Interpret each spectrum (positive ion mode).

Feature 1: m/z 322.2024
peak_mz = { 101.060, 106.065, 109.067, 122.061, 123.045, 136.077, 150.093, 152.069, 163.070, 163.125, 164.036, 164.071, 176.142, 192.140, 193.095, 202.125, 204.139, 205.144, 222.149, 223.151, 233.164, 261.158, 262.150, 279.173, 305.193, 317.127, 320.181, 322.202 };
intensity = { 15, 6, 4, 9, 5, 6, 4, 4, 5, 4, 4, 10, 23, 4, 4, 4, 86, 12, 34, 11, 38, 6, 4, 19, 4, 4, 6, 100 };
ion = ["C5H9O2+", "C7H8N+", "", "C7H8NO+", "", "C8H10NO+", "", "", "", "", "C8H6NO3+", "C9H10NO2+", "", "C12H18NO+", "", "C13H16NO+", "C13H18NO+", "", "C13H20NO2+", "", "", "", "", "", "", "", "", "C18H28NO4+ precursor"]
-> Ion formula probably C18H28NO4+. Confidence 0.66. Retention time: 193 s.
Candidates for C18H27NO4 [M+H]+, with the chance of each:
- CCCCCCC1=CC(=NOC(=O)CCCOC)C(C)=CC1=O (12%)
- not listed (88%)

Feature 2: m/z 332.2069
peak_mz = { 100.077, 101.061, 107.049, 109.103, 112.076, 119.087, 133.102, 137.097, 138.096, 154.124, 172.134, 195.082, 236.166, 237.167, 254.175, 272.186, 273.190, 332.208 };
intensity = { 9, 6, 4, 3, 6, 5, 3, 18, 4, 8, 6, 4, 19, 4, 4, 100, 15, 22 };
ion = ["C5H10NO+", "C5H9O2+", "", "", "C6H10NO+", "C9H11+", "", "C9H13O+", "", "C9H16NO+", "C9H18NO2+", "", "C14H22NO2+ (C2H8O4 lost)", "", "", "C14H26NO4+ (C2H4O2 lost)", "", "C16H30NO6+ precursor"]
-> Likely formula C16H29NO6 ([M+H]+, ion C16H30NO6+). Confidence 0.76. Retention time: 186 s.

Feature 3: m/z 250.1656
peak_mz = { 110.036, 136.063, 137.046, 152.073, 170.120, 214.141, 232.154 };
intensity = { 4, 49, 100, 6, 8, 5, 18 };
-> Ion formula probably C11H24NO5+. This scan alone may not settle the call. Retention time: 29 s.

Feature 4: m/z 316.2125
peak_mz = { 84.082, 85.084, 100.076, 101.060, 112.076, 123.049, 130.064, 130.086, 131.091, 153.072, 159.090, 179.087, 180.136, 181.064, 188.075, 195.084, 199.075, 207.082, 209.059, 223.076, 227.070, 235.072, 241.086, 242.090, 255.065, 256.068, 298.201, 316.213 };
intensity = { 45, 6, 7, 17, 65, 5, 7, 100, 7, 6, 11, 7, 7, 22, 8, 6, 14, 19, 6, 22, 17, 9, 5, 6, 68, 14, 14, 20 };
ion = ["C5H10N+", "", "C5H10NO+", "C5H9O2+", "C6H10NO+", "", "", "C6H12NO2+", "", "C12H9+", "", "", "", "", "", "", "", "", "", "", "", "", "", "", "", "", "C16H28NO4+ (H2O lost)", "C16H30NO5+ precursor"]
-> Ion formula probably C16H30NO5+. Confidence 0.73. Retention time: 193 s.

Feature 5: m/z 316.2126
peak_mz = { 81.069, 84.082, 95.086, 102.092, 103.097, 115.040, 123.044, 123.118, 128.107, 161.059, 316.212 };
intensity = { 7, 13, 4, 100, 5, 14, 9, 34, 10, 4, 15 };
ion = ["C6H9+", "C5H10N+", "C7H11+", "C5H12NO+", "", "C5H7O3+", "", "C9H15+", "C7H14NO+", "", "C16H30NO5+ precursor"]
-> Likely formula C16H29NO5 ([M+H]+, ion C16H30NO5+). Likely class: Fatty Acyls. Confidence 0.89. Retention time: 156 s.
Candidates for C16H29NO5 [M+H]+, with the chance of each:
- COC(=O)CCC(=O)OCCN1C(C)(C)CC(O)CC1(C)C (11%)
- CC1(C)CC(OC(=O)CCCC(=O)O)CC(C)(C)N1CCO (in silico) (3%)
- COC(=O)CCC(=O)OC1CC(C)(C)N(CCO)C(C)(C)C1 (in silico) (3%)
- not listed (83%)

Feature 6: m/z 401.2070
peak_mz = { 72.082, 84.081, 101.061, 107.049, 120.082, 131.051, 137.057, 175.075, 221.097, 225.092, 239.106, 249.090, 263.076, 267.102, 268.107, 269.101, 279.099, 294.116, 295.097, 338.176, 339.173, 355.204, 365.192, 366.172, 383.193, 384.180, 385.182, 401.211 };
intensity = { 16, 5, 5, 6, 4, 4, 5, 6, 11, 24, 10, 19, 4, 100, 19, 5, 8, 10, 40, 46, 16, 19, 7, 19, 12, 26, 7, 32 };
ion = ["C4H10N+", "C5H10N+", "C5H9O2+", "C7H7O+", "C8H10N+", "C9H7O+", "", "C11H11O2+", "C16H13O+", "C15H13O2+", "", "C12H13N2O4+", "", "C17H15O3+", "", "", "C13H15N2O5+", "", "", "C21H24NO3+ (CH5NO2 lost)", "C20H23N2O3+ (C2H6O2 lost)", "C21H27N2O3+ (CH2O2 lost)", "", "C22H24NO4+ (H2O + NH3 lost)", "", "C22H26NO5+ (NH3 lost)", "", "C22H29N2O5+ precursor"]
-> Ion formula probably C22H29N2O5+. Confidence 0.59. Retention time: 191 s.

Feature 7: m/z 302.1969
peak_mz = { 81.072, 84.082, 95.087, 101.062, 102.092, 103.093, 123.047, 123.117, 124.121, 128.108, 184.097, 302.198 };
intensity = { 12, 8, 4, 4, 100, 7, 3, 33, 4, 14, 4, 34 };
ion = ["", "C5H10N+", "", "", "C5H12NO+", "", "", "C9H15+", "", "C7H14NO+", "", "C15H28NO5+ precursor"]
-> Tentatively CC1(C)CC(OC(=O)CCC(=O)O)CC(C)(C)N1CCO (C15H27NO5, [M+H]+). Confidence 0.65. Retention time: 52 s.
Candidates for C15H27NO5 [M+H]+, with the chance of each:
- CC1(C)CC(OC(=O)CCC(=O)O)CC(C)(C)N1CCO (65%)
- CC1(C)CC(O)CC(C)(C)N1CCOC(=O)CCC(=O)O (5%)
- CCON1C(C)(C)CC(OC(=O)CCC(=O)O)CC1(C)C (4%)
- CC(O)N1C(C)(C)CC(OC(=O)CCC(=O)O)CC1(C)C (3%)
- not listed (23%)

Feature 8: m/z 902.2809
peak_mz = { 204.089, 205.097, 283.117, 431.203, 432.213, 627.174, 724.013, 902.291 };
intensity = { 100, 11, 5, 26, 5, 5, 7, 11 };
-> Likely formula C35H48N7O19P ([M+H]+, ion C35H49N7O19P+). Confidence 0.83. Retention time: 156 s.
Candidates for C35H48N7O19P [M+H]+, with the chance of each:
- Cc1nc2nc(N)[nH]c(=O)c2nc1C(C)Nc1ccc(CC(O)C(O)C(O)COC2OC(COP(=O)(O)OC(CCC(=O)O)C(=O)NC(CCC(=O)O)C(=O)O)C(O)C2O)cc1 (46%)
- not listed (54%)

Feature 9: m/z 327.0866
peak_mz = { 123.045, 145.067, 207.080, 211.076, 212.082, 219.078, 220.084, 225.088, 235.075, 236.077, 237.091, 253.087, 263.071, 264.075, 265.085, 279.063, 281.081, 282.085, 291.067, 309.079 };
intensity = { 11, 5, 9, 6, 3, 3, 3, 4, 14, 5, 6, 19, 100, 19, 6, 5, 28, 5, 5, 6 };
ion = ["", "", "C15H11O+", "C14H11O2+", "", "", "", "", "C16H11O2+ (C2H4O4 lost)", "", "C16H13O2+ (C2H2O4 lost)", "C16H13O3+ (C2H2O3 lost)", "C17H11O3+ (CH2O2 + H2O lost)", "", "", "", "C17H13O4+ (CH2O2 lost)", "", "C18H11O4+ (2 H2O lost)", "C18H13O5+ (H2O lost)"]
-> Likely formula C18H14O6 ([M+H]+, ion C18H15O6+). Confidence 0.85. Retention time: 179 s.

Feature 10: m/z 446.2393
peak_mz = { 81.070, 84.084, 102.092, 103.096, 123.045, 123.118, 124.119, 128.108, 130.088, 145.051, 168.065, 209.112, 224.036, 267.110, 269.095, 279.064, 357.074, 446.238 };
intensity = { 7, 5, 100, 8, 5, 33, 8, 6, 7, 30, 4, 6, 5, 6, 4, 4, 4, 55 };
ion = ["C6H9+", "", "C5H12NO+", "", "", "C9H15+", "", "C7H14NO+", "", "C6H9O4+", "C8H10NO3+", "", "", "C10H19O8+", "", "", "", "C21H36NO9+ precursor"]
-> Ion formula probably C21H36NO9+. Confidence 0.52. Retention time: 182 s.
Candidates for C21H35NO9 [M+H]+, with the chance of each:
- CC1(C)CC(OC(=O)CCC(=O)OCCOC(=O)CCC(=O)O)CC(C)(C)N1CCO (in silico) (21%)
- not listed (79%)

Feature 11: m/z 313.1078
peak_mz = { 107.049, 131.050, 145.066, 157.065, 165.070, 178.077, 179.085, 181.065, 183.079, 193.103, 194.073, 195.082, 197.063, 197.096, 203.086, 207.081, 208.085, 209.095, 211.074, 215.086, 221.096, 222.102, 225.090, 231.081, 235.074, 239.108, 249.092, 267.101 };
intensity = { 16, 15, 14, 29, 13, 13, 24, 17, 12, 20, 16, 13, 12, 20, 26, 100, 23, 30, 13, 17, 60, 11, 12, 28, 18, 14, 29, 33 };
ion = ["C7H7O+", "C9H7O+", "C10H9O+", "C11H9O+", "C13H9+", "", "", "C13H9O+", "", "C15H13+", "C14H10O+•", "C14H11O+", "", "C14H13O+", "C16H11+", "C15H11O+", "", "", "", "C17H11+ (CH6O5 lost)", "C16H13O+ (C2H4O4 lost)", "", "", "C17H11O+ (CH6O4 lost)", "", "C16H15O2+ (C2H2O3 lost)", "C17H13O2+ (CH2O2 + H2O lost)", ""]
-> Likely formula C18H16O5 ([M+H]+, ion C18H17O5+). Confidence 0.86. Retention time: 171 s.

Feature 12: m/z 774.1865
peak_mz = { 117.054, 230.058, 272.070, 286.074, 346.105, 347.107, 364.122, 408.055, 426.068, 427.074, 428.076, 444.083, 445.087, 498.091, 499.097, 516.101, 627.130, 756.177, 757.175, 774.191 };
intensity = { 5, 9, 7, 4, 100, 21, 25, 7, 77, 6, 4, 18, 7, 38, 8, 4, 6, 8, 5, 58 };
ion = ["", "", "", "", "", "", "", "", "", "", "", "", "", "", "", "", "", "C29H35N5O17P+ (H2O lost)", "", "C29H37N5O18P+ precursor"]
-> Tentatively CC(OP(=O)(O)OCC(O)C(O)C(O)Cn1c2cc(=O)ccc-2cc2c(O)nc(O)nc21)C(=O)NC(CCC(=O)NC(CCC(=O)O)C(=O)O)C(=O)O (C29H36N5O18P, [M+H]+). Likely class: Carboxylic acids and derivatives. Confidence 0.56. Retention time: 167 s.
Candidates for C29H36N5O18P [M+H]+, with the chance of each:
- CC(OP(=O)(O)OCC(O)C(O)C(O)Cn1c2cc(=O)ccc-2cc2c(O)nc(O)nc21)C(=O)NC(CCC(=O)NC(CCC(=O)O)C(=O)O)C(=O)O (56%)
- not listed (44%)

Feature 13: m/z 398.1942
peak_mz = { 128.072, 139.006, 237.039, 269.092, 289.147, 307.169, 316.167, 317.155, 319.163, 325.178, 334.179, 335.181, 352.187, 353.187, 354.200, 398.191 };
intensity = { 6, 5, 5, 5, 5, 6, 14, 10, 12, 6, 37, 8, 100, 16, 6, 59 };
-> Neutral losses: CH2O2 + H2O to 334.179. By mass alone: 128.072 C6H10NO2+. Formula candidates: C18H28N3O7+ (score 0.28, explains 81%). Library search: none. Retention time: 162 s.

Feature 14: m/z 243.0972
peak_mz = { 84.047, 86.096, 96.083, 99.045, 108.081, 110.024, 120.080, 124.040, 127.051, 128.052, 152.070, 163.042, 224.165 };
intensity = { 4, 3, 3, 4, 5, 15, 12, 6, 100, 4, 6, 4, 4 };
ion = ["", "", "", "", "C7H10N+", "C5H4NO2+", "", "C6H6NO2+", "C5H7N2O2+", "", "C8H10NO2+ (C2H5NO3 lost)", "", ""]
-> Likely formula C10H14N2O5 ([M+H]+, ion C10H15N2O5+). This scan alone may not settle the call. Confidence 0.70. Retention time: 35 s.
Candidates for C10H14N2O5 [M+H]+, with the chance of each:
- Thymidine, Cc1cn(C2CC(O)C(CO)O2)c(=O)[nH]c1=O (16%)
- Cc1cn(CC2COC(CO)O2)c(=O)[nH]c1=O (3%)
- Cc1cn(C2OCC(CO)C2O)c(=O)[nH]c1=O (3%)
- Cc1cn(C2CC(O)C(O)CO2)c(=O)[nH]c1=O (3%)
- not listed (75%)

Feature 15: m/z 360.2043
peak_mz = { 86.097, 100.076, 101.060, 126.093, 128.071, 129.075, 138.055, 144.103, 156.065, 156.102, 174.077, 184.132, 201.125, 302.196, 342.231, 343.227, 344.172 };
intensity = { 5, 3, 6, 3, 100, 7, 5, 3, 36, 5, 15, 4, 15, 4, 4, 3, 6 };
ion = ["C5H12N+", "", "C5H9O2+", "", "C6H10NO2+", "", "C7H8NO2+", "", "C7H10NO3+", "C8H14NO2+", "C7H12NO4+", "", "", "", "", "", "C16H26NO7+ (CH4 lost)"]
-> Likely formula C17H29NO7 ([M+H]+, ion C17H30NO7+). Confidence 0.86. Retention time: 188 s.

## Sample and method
Organism or sample type: Rhinoceros unicornis
Mass spectrometer: maXis
Preparation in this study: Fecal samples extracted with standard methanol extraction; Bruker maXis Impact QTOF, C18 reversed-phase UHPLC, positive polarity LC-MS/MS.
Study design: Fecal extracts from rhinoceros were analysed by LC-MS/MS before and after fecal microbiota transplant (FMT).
Method: maXis C18 UHPLC positive
Material: feces
Extract: methanol
Study: SD Zoo - Rhino FMT - Maxis
Tags: Rhino, fecal
Accession: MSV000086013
